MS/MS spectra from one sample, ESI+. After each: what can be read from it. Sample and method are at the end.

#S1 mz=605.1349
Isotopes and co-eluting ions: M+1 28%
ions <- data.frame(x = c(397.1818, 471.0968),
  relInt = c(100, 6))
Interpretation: Formula candidates: C19H36NaO16P2+, score 0.09. Retention 16.5 min. Energy setting: 35.

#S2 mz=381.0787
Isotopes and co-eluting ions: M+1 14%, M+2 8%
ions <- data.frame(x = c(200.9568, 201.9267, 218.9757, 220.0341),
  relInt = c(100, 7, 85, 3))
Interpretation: Likely inorganic or metal-containing ion. Retention 13.3 min. Energy setting: 35.

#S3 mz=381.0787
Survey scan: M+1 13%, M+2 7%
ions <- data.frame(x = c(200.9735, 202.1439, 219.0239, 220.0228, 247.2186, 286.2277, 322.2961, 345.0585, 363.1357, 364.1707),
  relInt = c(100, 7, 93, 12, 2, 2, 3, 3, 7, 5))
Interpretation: Formula candidates: C13H21N2O7S2+, score 0.46; C13H23N2O5P2S+, score 0.27. Retention 13.7 min. Energy setting: 35.

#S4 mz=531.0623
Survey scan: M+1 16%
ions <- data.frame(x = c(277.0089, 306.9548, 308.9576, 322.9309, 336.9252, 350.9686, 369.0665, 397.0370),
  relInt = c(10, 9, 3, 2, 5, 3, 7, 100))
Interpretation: Likely inorganic or metal-containing ion. A better scan would help confirm this. Retention 16.8 min. Energy setting: 35.

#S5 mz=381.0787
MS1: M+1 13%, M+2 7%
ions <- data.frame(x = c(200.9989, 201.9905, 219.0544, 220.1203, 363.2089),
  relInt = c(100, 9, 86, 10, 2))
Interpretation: Formula candidates: C13H23N2O5P2S+, score 0.23. Retention 13.3 min. Energy setting: 35.

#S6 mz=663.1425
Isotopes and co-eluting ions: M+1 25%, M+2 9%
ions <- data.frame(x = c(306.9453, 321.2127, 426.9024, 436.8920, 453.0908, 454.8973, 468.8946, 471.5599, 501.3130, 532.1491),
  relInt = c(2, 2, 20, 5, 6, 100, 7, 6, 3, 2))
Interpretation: Likely inorganic or metal-containing ion. Retention 15.1 min. Energy setting: 35.

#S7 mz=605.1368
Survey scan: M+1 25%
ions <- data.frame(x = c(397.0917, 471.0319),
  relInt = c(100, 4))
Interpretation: Formula candidates: C23H30N2O15P+, score 0.11. Retention 17.0 min. Energy setting: 35.

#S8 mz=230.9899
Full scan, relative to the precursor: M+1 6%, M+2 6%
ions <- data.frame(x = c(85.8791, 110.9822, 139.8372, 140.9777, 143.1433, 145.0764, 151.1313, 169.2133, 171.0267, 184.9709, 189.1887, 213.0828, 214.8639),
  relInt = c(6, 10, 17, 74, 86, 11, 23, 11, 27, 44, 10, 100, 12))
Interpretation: Unknown. Retention 15.2 min. Energy setting: 35.

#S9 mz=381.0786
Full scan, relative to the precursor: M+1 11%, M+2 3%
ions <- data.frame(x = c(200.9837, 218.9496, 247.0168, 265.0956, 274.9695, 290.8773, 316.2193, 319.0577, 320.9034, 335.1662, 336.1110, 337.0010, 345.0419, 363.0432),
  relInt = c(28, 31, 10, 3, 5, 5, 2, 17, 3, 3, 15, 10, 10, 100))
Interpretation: Formula candidates: C13H21N2O7S2+, score 0.20. Retention 16.4 min. Energy setting: 35.

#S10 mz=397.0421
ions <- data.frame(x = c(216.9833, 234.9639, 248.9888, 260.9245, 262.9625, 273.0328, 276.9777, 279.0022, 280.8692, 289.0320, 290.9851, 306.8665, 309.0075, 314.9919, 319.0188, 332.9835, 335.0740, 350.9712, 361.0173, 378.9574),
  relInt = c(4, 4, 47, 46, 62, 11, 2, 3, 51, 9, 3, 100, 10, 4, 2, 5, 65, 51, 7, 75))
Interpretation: Likely inorganic or metal-containing ion. Retention 16.8 min. Energy setting: 35.

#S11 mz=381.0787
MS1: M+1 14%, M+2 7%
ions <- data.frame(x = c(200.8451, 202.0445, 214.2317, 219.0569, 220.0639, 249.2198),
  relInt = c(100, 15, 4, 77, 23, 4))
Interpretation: Likely inorganic or metal-containing ion. A better scan would help confirm this. Retention 13.1 min. Energy setting: 35.

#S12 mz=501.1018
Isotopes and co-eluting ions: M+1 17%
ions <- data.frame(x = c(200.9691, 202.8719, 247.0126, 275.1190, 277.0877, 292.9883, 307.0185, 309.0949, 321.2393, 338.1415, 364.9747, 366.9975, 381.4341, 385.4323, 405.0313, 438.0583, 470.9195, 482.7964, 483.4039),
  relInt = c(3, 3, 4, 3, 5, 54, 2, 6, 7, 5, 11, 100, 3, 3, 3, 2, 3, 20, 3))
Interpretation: Formula candidates: C18H22N4O11P+, score 0.45. Retention 16.3 min. Energy setting: 35.

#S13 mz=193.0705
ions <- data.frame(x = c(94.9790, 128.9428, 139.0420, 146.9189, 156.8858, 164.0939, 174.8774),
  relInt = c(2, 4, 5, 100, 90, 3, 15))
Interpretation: Best ion formula, uncertain: C7H13O6+. Much of the strong signal is not assigned to this ion. Retention 13.5 min. Energy setting: 35.

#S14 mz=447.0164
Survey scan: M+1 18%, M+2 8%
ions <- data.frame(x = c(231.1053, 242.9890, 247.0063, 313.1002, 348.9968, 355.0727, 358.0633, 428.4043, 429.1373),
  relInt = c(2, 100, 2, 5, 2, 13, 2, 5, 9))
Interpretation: Formula candidates: C15H15N2O10S2+, score 0.49. Retention 14.3 min. Energy setting: 35.

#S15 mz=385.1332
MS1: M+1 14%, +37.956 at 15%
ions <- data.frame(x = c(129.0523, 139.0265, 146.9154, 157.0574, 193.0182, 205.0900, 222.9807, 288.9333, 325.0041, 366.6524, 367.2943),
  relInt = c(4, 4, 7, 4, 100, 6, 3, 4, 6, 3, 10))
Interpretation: Formula candidates: C13H22N4NaO8+, score 0.12. Retention 13.5 min. Energy setting: 35.

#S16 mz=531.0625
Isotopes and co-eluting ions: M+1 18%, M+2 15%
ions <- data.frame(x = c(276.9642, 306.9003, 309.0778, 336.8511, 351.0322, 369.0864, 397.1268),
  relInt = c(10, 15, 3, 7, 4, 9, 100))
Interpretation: Likely inorganic or metal-containing ion. A better scan would help confirm this. Retention 16.9 min. Energy setting: 35.

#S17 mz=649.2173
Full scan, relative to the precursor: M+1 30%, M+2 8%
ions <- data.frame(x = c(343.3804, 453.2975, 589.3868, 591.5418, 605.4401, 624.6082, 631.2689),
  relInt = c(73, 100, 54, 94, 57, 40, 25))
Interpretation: Best ion formula, uncertain: C24H41O20+. Much of the strong signal is not assigned to this ion. Retention 13.0 min. Energy setting: 35.

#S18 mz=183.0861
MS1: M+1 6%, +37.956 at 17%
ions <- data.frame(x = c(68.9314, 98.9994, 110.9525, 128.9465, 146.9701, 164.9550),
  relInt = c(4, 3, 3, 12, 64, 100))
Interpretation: Ion formula C6H15O6+; adduct and structure open. A better scan would help confirm this. Much of the strong signal is not assigned to this ion. Retention 12.7 min. Energy setting: 35.

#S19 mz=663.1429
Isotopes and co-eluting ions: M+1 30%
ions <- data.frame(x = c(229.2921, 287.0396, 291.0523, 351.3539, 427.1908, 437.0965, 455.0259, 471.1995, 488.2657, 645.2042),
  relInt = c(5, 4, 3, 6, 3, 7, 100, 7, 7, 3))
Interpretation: Formula candidates: C25H32N2O17P+, score 0.10. Retention 14.8 min. Energy setting: 35.

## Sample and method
Listed for the study as a whole: Petroselinum crispum, blank sample
MS platform: LTQ-FT (Thermo Fisher Scientific)
Sample metadata: cultivar: Paramount; tissue: shoot; organism: Petroselinum crispum; treatment: cultivation shelf grown, 15N labeled
Project: LC-MS analysis of parsley
